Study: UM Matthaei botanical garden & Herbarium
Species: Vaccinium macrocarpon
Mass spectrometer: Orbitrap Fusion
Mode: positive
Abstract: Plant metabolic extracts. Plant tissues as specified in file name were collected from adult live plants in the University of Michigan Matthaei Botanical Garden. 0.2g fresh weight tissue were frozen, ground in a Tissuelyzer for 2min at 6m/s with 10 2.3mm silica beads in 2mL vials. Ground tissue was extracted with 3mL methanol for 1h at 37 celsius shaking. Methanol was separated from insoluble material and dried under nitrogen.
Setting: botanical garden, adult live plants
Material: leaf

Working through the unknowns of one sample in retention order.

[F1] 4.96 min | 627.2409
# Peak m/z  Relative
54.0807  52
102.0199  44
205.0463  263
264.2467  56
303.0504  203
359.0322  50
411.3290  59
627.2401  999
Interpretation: Best ion formula, uncertain: C31H40NaO12+. Confidence 0.51.
Assigned peaks: 205.0463 C9H10NaO4+ | 303.0504 C15H11O7+ | 627.2401 precursor

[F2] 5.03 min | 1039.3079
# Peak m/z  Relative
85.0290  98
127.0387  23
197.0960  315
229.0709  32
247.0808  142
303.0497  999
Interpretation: Best ion formula, uncertain: C48H56NaO24+. This ion alone may not settle the call. Confidence 0.67.
Assigned peaks: 85.0290 C4H5O2+ | 197.0960 C14H13O+ | 247.0808 C10H15O7+ | 303.0497 C15H11O7+

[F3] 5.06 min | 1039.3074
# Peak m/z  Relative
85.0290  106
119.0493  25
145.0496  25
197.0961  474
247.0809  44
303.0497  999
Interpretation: Best ion formula, uncertain: C48H56NaO24+. This ion alone may not settle the call. Confidence 0.62.
Assigned peaks: 85.0290 C4H5O2+ | 197.0961 C14H13O+ | 247.0809 C10H15O7+ | 303.0497 C15H11O7+
